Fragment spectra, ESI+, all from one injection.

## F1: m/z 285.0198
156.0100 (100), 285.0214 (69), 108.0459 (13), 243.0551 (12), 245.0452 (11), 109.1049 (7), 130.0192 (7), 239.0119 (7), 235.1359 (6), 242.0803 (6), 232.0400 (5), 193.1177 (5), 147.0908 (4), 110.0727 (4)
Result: Likely Sulfachloropyridazine, Nc1ccc(S(=O)(=O)Nc2ccc(Cl)nn2)cc1 or a close isomer (C10H9ClN4O2S, [M+H]+). Class: Benzene and substituted derivatives. RT 2.2 min.
Structure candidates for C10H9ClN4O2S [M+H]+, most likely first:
0.30 Sulfaclozine, Nc1ccc(S(=O)(=O)Nc2cncc(Cl)n2)cc1
0.26 Sulfachloropyridazine, Nc1ccc(S(=O)(=O)Nc2ccc(Cl)nn2)cc1
0.44 not listed
Peak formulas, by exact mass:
156.0100 C6H6NO2S+
285.0214 C10H10ClN4O2S+ (precursor)

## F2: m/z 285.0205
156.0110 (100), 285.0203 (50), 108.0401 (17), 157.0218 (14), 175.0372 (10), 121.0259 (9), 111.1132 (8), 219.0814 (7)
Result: [M+H]+ of C10H9ClN4O2S; best candidate, uncertain: Sulfachloropyridazine, Nc1ccc(S(=O)(=O)Nc2ccc(Cl)nn2)cc1. Class: Benzene and substituted derivatives. RT 2.0 min.
Structure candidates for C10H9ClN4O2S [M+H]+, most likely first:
0.51 Sulfachloropyridazine, Nc1ccc(S(=O)(=O)Nc2ccc(Cl)nn2)cc1
0.29 Sulfaclozine, Nc1ccc(S(=O)(=O)Nc2cncc(Cl)n2)cc1
0.09 sulfachlorpyrazine, Nc1ccc(S(=O)(=O)Nc2cnc(Cl)cn2)cc1
0.11 not listed
Peak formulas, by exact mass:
156.0110 C6H6NO2S+
285.0203 C10H10ClN4O2S+ (precursor)

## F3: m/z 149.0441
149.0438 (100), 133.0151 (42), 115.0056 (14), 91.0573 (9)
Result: Ion formula C4H6N4NaO+; adduct and structure open. A better scan would help confirm this. RT 2.4 min.

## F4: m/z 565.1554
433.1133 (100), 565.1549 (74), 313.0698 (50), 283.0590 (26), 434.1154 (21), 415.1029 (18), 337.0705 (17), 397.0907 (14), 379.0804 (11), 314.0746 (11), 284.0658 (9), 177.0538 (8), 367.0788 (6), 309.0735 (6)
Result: [M+H]+ of C26H28O14; a weak lead is O=c1cc(-c2ccc(O)cc2)oc2c(C3OC(CO)C(O)C(O)C3OC3OC(CO)C(O)C3O)c(O)cc(O)c12 or something close to it. RT 2.3 min.
Structure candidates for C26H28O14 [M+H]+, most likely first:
0.10 Isovitexin 2''-O-arabinoside, O=c1cc(-c2ccc(O)cc2)oc2cc(O)c(C3OC(CO)C(O)C(O)C3OC3OCC(O)C(O)C3O)c(O)c12
0.06 O=c1cc(-c2ccc(O)cc2)oc2c(C3OC(CO)C(O)C(O)C3OC3OCC(O)C(O)C3O)c(O)cc(O)c12
0.04 O=c1cc(-c2ccc(O)cc2)oc2c(C3OC(CO)C(O)C(O)C3OC3OC(CO)C(O)C3O)c(O)cc(O)c12
0.80 not listed
Peak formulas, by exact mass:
177.0538 C10H9O3+
283.0590 C16H11O5+
309.0735 C18H13O5+
313.0698 C17H13O6+
337.0705 C19H13O6+
367.0788 C20H15O7+
397.0907 C21H17O8+
433.1133 C21H21O10+
565.1549 C26H29O14+ (precursor)

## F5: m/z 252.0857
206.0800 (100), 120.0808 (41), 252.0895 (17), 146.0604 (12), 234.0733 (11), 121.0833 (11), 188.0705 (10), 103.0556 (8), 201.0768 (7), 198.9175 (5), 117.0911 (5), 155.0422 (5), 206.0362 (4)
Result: [M+H]+ of C12H13NO5, probably n-carboxyacetyl-d-phenylalanine, O=C(O)CC(=O)NC(Cc1ccccc1)C(=O)O. Class: Carboxylic acids and derivatives. RT 2.0 min.
Structure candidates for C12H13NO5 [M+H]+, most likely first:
0.73 n-carboxyacetyl-d-phenylalanine, O=C(O)CC(=O)NC(Cc1ccccc1)C(=O)O
0.27 not listed
Peak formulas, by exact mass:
120.0808 C8H10N+ phenylalanine immonium
146.0604 C9H8NO+
188.0705 C11H10NO2+ loss of CH2O2 + H2O
206.0800 C11H12NO3+ loss of CH2O2
234.0733 C12H12NO4+ loss of H2O

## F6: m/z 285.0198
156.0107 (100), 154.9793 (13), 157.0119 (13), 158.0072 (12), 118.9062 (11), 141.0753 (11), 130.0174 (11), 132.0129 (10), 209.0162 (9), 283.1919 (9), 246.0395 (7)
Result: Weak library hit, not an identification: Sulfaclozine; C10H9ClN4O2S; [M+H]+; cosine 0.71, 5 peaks. RT 2.1 min.

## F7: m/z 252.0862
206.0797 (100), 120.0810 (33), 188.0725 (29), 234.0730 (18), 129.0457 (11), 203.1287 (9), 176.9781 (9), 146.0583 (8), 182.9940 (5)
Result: [M+H]+ of C12H13NO5, probably n-carboxyacetyl-d-phenylalanine, O=C(O)CC(=O)NC(Cc1ccccc1)C(=O)O. RT 2.0 min.
Structure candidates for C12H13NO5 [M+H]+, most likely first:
0.73 n-carboxyacetyl-d-phenylalanine, O=C(O)CC(=O)NC(Cc1ccccc1)C(=O)O
0.27 not listed
Peak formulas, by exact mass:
120.0810 C8H10N+ phenylalanine immonium
146.0583 C9H8NO+
206.0797 C11H12NO3+ loss of CH2O2
234.0730 C12H12NO4+ loss of H2O

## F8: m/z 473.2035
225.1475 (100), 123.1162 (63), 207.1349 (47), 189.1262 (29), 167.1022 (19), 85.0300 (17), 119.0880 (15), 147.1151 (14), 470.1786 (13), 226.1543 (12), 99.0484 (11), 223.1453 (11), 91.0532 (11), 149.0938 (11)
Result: Ion formula probably C22H33O11+. A better scan would help confirm this. RT 2.2 min.
Peak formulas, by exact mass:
91.0532 C7H7+
123.1162 C9H15+
147.1151 C11H15+
189.1262 C13H17O+
223.1453 C17H19+
225.1475 C13H21O3+

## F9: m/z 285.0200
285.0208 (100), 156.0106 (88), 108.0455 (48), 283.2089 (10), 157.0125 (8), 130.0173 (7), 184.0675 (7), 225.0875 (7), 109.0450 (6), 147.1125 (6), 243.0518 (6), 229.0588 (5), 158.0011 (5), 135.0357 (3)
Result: [M+H]+ of C10H9ClN4O2S; a weak lead is Sulfaclozine, Nc1ccc(S(=O)(=O)Nc2cncc(Cl)n2)cc1 or something close to it. Class: Benzene and substituted derivatives. RT 2.3 min.
Structure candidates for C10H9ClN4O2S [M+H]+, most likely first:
0.30 Sulfachloropyridazine, Nc1ccc(S(=O)(=O)Nc2ccc(Cl)nn2)cc1
0.29 Sulfaclozine, Nc1ccc(S(=O)(=O)Nc2cncc(Cl)n2)cc1
0.41 not listed
Peak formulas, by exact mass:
156.0106 C6H6NO2S+
285.0208 C10H10ClN4O2S+ (precursor)

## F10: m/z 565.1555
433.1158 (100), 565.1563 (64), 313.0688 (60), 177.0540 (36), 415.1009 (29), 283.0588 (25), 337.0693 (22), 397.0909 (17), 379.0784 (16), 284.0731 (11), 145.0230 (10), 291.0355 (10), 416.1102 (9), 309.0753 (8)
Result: Ion formula C26H29O14+; adduct and structure open. RT 2.1 min.
Peak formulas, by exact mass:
177.0540 C10H9O3+
283.0588 C16H11O5+
291.0355 C10H11O10+
309.0753 C18H13O5+
313.0688 C17H13O6+
337.0693 C19H13O6+
397.0909 C21H17O8+
415.1009 C21H19O9+
565.1563 C26H29O14+ (precursor)

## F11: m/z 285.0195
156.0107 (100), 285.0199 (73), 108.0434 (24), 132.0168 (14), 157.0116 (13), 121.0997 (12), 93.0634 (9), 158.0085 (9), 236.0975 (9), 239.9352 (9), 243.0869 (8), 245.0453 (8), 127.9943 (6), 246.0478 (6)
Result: [M+H]+ of C10H9ClN4O2S; a weak lead is Sulfaclozine, Nc1ccc(S(=O)(=O)Nc2cncc(Cl)n2)cc1 or something close to it. RT 2.2 min.
Structure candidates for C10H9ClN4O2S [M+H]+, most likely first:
0.30 Sulfachloropyridazine, Nc1ccc(S(=O)(=O)Nc2ccc(Cl)nn2)cc1
0.30 Sulfaclozine, Nc1ccc(S(=O)(=O)Nc2cncc(Cl)n2)cc1
0.40 not listed
Peak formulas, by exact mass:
108.0434 C6H6NO+
156.0107 C6H6NO2S+
285.0199 C10H10ClN4O2S+ (precursor)

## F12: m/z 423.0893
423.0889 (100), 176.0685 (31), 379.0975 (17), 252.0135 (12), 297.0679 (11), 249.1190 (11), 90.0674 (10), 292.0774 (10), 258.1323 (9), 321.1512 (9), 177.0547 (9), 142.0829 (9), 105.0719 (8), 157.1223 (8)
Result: Ion formula probably C17H20NaO11+. A better scan would help confirm this. RT 2.3 min.

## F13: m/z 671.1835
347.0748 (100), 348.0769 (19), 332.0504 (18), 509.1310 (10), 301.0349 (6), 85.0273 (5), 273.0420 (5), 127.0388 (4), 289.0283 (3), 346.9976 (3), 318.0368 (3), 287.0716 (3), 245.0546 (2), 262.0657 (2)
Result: C29H35O18+; most likely C29H34O18 as [M+H]+. No structure assigned. Class: Flavonoids. RT 2.3 min.
Structure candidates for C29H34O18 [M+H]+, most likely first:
0.08 COc1cc(-c2oc3cc(O)c(OC)c(O)c3c(=O)c2OC2OC(COC3OC(CO)C(O)C(O)C3O)C(O)C(O)C2O)ccc1O
0.03 Limocitrin 3-O-sophoroside, COc1cc(-c2oc3c(OC)c(O)cc(O)c3c(=O)c2OC2OC(CO)C(O)C(O)C2OC2OC(CO)C(O)C(O)C2O)ccc1O
0.03 COc1cc(-c2oc3c(OC)c(O)cc(O)c3c(=O)c2OC2OC(COC3OC(CO)C(O)C(O)C3O)C(O)C(O)C2O)ccc1O (in silico)
0.86 not listed
Peak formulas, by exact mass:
85.0273 C4H5O2+
273.0420 C7H13O11+
301.0349 C15H9O7+
347.0748 C17H15O8+

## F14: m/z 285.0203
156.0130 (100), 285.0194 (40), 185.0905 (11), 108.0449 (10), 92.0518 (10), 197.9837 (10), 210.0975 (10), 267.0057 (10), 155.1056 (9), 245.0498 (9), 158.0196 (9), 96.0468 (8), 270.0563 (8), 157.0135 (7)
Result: Ion formula C10H10ClN4O2S+; adduct and structure open. RT 2.0 min.

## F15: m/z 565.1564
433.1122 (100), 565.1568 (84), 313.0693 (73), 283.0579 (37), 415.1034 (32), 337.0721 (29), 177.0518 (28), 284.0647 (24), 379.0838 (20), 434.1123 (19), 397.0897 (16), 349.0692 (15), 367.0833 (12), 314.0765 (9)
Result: [M+H]+ of C26H28O14; a weak lead is O=c1cc(-c2ccc(O)cc2)oc2c(C3OC(CO)C(O)C(O)C3OC3OC(CO)C(O)C3O)c(O)cc(O)c12 or something close to it. RT 2.1 min.
Structure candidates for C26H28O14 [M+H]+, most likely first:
0.10 Isovitexin 2''-O-arabinoside, O=c1cc(-c2ccc(O)cc2)oc2cc(O)c(C3OC(CO)C(O)C(O)C3OC3OCC(O)C(O)C3O)c(O)c12
0.06 O=c1cc(-c2ccc(O)cc2)oc2c(C3OC(CO)C(O)C(O)C3OC3OCC(O)C(O)C3O)c(O)cc(O)c12
0.04 O=c1cc(-c2ccc(O)cc2)oc2c(C3OC(CO)C(O)C(O)C3OC3OC(CO)C(O)C3O)c(O)cc(O)c12
0.80 not listed
Peak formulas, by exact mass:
283.0579 C16H11O5+
313.0693 C17H13O6+
379.0838 C14H19O12+
397.0897 C21H17O8+
433.1122 C21H21O10+
565.1568 C26H29O14+ (precursor)

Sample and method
Species: Citrus sinensis
Acquired on: maXis 4G
Material: leaf
Extract: ethanol (100%)
Title: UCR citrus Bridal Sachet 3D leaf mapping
Tags: citrus, orange, HLB, greening, leaf
MassIVE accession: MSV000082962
